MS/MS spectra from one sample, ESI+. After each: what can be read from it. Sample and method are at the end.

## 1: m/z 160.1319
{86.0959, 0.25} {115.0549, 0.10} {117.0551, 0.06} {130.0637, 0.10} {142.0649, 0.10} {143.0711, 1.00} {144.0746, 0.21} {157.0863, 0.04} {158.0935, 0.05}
Fragments with one fitting formula: 86.0959 C5H12N+. Often a marker: 86.0959 (leucine or isoleucine immonium); isomers are possible. Observed at 2.1 min.

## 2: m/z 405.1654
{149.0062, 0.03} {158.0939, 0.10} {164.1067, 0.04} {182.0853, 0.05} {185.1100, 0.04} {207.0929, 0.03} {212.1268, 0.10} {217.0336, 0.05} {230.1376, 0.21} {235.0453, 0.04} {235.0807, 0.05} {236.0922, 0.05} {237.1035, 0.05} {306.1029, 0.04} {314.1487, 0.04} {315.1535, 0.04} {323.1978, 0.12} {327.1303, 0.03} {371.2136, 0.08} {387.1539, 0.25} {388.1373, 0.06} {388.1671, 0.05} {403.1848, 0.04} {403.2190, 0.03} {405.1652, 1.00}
Mass differences fit NH3 to 388.1373, H2O to 387.1539. Fragments with one fitting formula: 164.1067 C10H14NO+. Observed at 2.2 min.

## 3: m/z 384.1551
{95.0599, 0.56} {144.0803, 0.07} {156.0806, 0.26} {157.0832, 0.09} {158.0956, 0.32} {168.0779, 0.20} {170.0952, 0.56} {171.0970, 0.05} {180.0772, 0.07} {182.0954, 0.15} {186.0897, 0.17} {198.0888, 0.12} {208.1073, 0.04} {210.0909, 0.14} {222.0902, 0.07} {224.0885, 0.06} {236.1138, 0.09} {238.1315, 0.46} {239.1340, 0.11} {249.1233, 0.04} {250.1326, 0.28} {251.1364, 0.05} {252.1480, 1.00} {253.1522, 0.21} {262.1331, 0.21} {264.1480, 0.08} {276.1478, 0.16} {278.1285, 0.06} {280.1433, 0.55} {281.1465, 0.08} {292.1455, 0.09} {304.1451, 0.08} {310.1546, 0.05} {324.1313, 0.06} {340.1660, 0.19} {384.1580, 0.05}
Probably not a sample metabolite as such: calcium adduct ion, CaC16H28N2O6+. Estimated probability 0.57. Observed at 2.5 min.

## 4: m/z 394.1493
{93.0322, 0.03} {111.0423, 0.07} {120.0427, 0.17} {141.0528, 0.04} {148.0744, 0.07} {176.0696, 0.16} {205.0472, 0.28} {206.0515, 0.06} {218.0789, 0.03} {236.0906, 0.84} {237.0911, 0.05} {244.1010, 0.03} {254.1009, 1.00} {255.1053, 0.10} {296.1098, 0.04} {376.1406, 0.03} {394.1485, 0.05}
Best ion formula, uncertain: C19H24NO8+. Estimated probability 0.50. Observed at 2.6 min.
Fragment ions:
394.1485 C19H24NO8+ precursor
254.1009 C12H16NO5+
236.0906 C12H14NO4+
205.0472 C11H9O4+
176.0696 C10H10NO2+
148.0744 C9H10NO+
141.0528 C7H9O3+
120.0427 C7H6NO+
111.0423 C6H7O2+

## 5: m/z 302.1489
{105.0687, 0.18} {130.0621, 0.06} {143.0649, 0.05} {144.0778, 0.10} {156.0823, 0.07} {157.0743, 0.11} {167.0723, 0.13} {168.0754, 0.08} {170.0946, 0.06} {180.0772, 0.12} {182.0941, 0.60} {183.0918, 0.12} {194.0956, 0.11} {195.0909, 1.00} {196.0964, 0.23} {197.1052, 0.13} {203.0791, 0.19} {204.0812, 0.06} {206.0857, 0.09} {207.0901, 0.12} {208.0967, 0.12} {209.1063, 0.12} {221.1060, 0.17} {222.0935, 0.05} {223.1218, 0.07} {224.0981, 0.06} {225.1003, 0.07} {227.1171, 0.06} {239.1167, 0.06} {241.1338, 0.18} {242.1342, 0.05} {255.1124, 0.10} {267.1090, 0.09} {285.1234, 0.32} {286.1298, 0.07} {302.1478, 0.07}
Likely formula C16H19N3O3 ([M+H]+, ion C16H20N3O3+). Estimated probability 0.72. Observed at 2.6 min.
Fragment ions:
302.1478 C16H20N3O3+ precursor
267.1090 C16H15N2O2+ (loss of H2O + NH3)
255.1124 C15H15N2O2+ (loss of CH5NO)
239.1167 C15H15N2O+ (loss of CH5NO2)
227.1171 C14H15N2O+ (loss of C2H5NO2)
225.1003 C14H13N2O+ (loss of C2H7NO2)
223.1218 C15H15N2+ (loss of CH5NO3)
221.1060 C15H13N2+ (loss of CH7NO3)
209.1063 C14H13N2+ (loss of C2H7NO3)
208.0967 C14H12N2+•
207.0901 C14H11N2+ (loss of C2H9NO3)
203.0791 C11H11N2O2+ (loss of C5H9NO)
197.1052 C13H13N2+
195.0909 C13H11N2+
194.0956 C14H12N+
182.0941 C13H12N+
180.0772 C10H12O3+•
170.0946 C12H12N+
168.0754 C7H10N3O2+
167.0723 C12H9N+•
157.0743 C10H9N2+
105.0687 C8H9+

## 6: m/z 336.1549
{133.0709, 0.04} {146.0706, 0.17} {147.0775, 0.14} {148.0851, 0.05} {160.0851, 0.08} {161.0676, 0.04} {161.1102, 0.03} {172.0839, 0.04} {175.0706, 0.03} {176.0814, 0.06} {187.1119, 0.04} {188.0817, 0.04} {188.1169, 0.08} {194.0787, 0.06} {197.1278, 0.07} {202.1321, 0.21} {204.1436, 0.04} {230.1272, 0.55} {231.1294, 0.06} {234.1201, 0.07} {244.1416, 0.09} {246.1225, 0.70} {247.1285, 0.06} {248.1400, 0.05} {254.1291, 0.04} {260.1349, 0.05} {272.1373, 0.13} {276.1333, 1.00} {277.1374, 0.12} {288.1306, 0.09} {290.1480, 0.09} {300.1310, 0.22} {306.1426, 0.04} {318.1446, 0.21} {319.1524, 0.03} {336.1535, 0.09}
Formula candidates: C16H22N3O5+ 0.56. The first would be C16H21N3O5 as [M+H]+. Assuming C16H22N3O5+: assigned ions: 306.1426 C15H20N3O4+, 300.1310 C16H18N3O3+, 290.1480 C15H20N3O3+, 288.1306 C15H18N3O3+, 272.1373 C15H18N3O2+, 246.1225 C13H16N3O2+, 244.1416 C14H18N3O+, 234.1201 C12H16N3O2+, 230.1272 C13H16N3O+, 202.1321 C12H16N3+, 197.1278 C10H17N2O2+, 194.0787 C10H12NO3+, 188.1169 C11H14N3+, 160.0851 C9H10N3+, 148.0851 C8H10N3+, 146.0706 C8H8N3+. Mass differences fit H2O to 318.1446, C2H4O2 to 276.1333, CH2O2 + H2O to 272.1373. Observed at 2.6 min.

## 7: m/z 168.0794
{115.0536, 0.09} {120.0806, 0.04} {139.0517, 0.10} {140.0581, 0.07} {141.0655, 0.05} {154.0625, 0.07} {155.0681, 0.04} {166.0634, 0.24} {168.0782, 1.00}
The ion is C12H10N+. Observed at 2.7 min.

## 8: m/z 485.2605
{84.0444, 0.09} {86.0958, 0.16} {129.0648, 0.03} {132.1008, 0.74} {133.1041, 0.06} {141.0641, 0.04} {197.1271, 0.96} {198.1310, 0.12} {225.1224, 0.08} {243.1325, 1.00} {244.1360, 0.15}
Best ion formula, uncertain: C22H37N4O8+. Class: Carboxylic acids and derivatives. Estimated probability 0.90. Observed at 3.0 min.
Fragment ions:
243.1325 C11H19N2O4+
225.1224 C11H17N2O3+
197.1271 C10H17N2O2+
141.0641 C6H9N2O2+
132.1008 C6H14NO2+
86.0958 C5H12N+
84.0444 C4H6NO+

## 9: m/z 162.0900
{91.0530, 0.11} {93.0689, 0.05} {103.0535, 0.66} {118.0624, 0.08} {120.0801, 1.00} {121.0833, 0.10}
Likely formula C10H11NO ([M+H]+, ion C10H12NO+). Estimated probability 0.72. Observed at 3.4 min.
Fragment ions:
120.0801 C8H10N+ (loss of C2H2O)
103.0535 C8H7+ (loss of C2H5NO)
93.0689 C7H9+ (loss of C3H3NO)
91.0530 C7H7+ (loss of C3H5NO)

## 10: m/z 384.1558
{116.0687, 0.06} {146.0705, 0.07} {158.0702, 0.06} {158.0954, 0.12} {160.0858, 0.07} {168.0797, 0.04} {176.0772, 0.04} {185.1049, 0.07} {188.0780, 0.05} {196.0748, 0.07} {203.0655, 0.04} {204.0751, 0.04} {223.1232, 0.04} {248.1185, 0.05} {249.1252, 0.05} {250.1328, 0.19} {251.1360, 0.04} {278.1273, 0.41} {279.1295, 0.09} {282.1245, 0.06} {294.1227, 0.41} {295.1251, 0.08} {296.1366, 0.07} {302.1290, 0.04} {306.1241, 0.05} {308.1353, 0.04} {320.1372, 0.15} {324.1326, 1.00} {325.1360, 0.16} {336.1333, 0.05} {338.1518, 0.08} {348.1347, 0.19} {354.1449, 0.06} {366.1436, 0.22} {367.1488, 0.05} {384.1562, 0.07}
Best ion formula, uncertain: C20H22N3O5+. Estimated probability 0.59. Observed at 3.5 min.
Fragment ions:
384.1562 C20H22N3O5+ precursor
366.1436 C20H20N3O4+ (loss of H2O)
336.1333 C19H18N3O3+ (loss of CH4O2)
324.1326 C18H18N3O3+ (loss of C2H4O2)
320.1372 C19H18N3O2+ (loss of CH2O2 + H2O)
296.1366 C17H18N3O2+ (loss of C3H4O3)
278.1273 C17H16N3O+
250.1328 C16H16N3+
249.1252 C18H17O+
204.0751 C10H10N3O2+
196.0748 C13H10NO+
185.1049 C12H13N2+
160.0858 C9H10N3+
158.0954 C11H12N+
158.0702 C9H8N3+
146.0705 C8H8N3+
116.0687 C5H10NO2+

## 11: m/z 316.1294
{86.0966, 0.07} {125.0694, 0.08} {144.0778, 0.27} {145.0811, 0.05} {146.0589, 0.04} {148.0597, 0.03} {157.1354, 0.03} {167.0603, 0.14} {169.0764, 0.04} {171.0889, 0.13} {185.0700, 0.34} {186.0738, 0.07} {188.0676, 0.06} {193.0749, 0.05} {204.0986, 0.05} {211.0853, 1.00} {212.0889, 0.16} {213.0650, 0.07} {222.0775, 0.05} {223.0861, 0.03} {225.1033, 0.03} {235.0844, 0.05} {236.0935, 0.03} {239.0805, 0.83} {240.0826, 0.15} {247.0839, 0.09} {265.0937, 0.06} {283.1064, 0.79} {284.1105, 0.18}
Best ion formula, uncertain: C16H18N3O4+. Estimated probability 0.70. Observed at 3.6 min.
Fragment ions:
239.0805 C14H11N2O2+ (loss of C2H7NO2)
235.0844 C15H11N2O+ (loss of CH7NO3)
213.0650 C12H9N2O2+
211.0853 C13H11N2O+
193.0749 C13H9N2+
185.0700 C11H9N2O+
125.0694 C6H9N2O+
86.0966 C5H12N+
Structure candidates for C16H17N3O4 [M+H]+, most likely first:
PyroGlu-Trp, O=C1CCC(C(=O)NC(Cc2c[nH]c3ccccc23)C(=O)O)N1 0.21
none of these 0.79

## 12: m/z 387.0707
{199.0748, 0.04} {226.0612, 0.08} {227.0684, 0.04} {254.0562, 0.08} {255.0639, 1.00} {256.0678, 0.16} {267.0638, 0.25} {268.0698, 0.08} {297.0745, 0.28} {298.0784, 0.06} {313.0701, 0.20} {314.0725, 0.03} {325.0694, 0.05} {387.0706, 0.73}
[M+H]+ of C19H14O9; best candidate, uncertain: Shoyuflavone A, O=C(O)C(O)C(Oc1ccc2c(=O)c(-c3ccc(O)cc3)coc2c1)C(=O)O. Class: Isoflavonoids. Estimated probability 0.59. Observed at 3.7 min.
Fragment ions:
387.0706 C19H15O9+ precursor
325.0694 C18H13O6+ (loss of CH2O3)
313.0701 C17H13O6+ (loss of C2H2O3)
297.0745 C17H13O5+ (loss of C2H2O4)
267.0638 C16H11O4+
255.0639 C15H11O4+
227.0684 C14H11O3+
Structure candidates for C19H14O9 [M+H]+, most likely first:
Shoyuflavone A, O=C(O)C(O)C(Oc1ccc2c(=O)c(-c3ccc(O)cc3)coc2c1)C(=O)O 0.59
none of these 0.41

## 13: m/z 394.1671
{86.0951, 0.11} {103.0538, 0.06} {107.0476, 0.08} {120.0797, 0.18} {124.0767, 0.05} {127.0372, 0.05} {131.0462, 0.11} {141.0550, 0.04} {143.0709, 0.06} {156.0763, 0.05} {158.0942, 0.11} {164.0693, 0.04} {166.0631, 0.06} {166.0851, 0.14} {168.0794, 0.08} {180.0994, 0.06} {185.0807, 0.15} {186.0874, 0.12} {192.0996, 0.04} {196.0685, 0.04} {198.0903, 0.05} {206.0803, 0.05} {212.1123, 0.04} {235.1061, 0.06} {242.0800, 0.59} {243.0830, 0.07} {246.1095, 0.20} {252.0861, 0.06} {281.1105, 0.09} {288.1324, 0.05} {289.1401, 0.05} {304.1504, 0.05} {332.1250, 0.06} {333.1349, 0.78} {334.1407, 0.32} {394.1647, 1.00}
Fragments with one fitting formula: 120.0797 C8H10N+, 103.0538 C8H7+, 86.0951 C5H12N+. Often a marker: 120.0797 (phenylalanine immonium); isomers are possible. Observed at 3.7 min.

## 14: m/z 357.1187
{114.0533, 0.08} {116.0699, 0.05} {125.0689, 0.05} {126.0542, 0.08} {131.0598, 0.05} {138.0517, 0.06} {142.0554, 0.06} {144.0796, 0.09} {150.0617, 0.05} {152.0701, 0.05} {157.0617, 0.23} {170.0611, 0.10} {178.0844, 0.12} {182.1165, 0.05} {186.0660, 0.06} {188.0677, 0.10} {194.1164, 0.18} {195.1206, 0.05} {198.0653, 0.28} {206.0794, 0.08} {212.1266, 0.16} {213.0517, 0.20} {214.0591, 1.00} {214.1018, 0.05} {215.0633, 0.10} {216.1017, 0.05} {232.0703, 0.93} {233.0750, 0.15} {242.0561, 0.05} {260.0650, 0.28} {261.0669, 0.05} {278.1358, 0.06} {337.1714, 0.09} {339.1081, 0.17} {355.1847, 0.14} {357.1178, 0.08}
Formula candidates: C15H22N2O6P+ 0.49. Mass differences fit H2O to 339.1081. Fragments with one fitting formula: 144.0796 C10H10N+. Observed at 3.7 min.

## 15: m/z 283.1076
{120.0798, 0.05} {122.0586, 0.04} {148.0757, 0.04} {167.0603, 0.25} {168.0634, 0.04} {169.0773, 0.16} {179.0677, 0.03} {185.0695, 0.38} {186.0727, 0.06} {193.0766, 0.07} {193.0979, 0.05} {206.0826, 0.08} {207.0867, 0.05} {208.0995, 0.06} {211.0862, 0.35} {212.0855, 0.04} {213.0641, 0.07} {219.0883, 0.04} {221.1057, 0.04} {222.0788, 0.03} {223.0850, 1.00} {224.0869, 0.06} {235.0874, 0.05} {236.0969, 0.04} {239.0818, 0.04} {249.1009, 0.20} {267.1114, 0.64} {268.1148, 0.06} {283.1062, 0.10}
Likely formula C16H14N2O3 ([M+H]+, ion C16H15N2O3+). Estimated probability 0.88. Observed at 3.7 min.
Fragment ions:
283.1062 C16H15N2O3+ precursor
223.0850 C14H11N2O+ (loss of C2H4O2)
213.0641 C12H9N2O2+ (loss of C4H6O)
211.0862 C13H11N2O+ (loss of C3H4O2)
185.0695 C11H9N2O+ (loss of C5H6O2)
120.0798 C8H10N+

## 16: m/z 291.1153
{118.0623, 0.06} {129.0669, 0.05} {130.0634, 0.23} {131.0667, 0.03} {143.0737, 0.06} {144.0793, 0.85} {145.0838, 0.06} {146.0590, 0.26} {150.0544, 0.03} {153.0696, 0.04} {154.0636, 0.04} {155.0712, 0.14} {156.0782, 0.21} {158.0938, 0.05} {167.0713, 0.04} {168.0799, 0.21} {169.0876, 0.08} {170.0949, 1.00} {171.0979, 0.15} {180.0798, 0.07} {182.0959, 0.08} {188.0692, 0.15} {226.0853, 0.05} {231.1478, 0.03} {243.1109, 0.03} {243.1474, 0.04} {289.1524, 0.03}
Likely formula C15H18N2O2S ([M+H]+, ion C15H19N2O2S+). Estimated probability 0.86. Observed at 3.7 min.
Fragment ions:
243.1474 C15H19N2O+ (loss of OS)
226.0853 C14H12NO2+ (loss of CH7NS)
188.0692 C11H10NO2+
182.0959 C13H12N+
180.0798 C13H10N+
170.0949 C12H12N+
168.0799 C12H10N+
155.0712 C11H9N+•
146.0590 C9H8NO+
144.0793 C10H10N+
130.0634 C9H8N+
Structure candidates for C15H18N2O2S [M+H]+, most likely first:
CSCCC1NC(C(=O)O)Cc2c1[nH]c1ccccc21 (in silico) 0.18
none of these 0.82

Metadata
Source given for the study: food metagenome
Acquired on: maXis
Sample metadata: extract: ethanol-water (9:1); material: Soy_sauce; method: C18 reverse phase UHPLC, ESI positive, Bruker maXis impact HD; setting: liquid; food category: food_source_plant
Project: GFOP - Food - Beverage - Data set 1
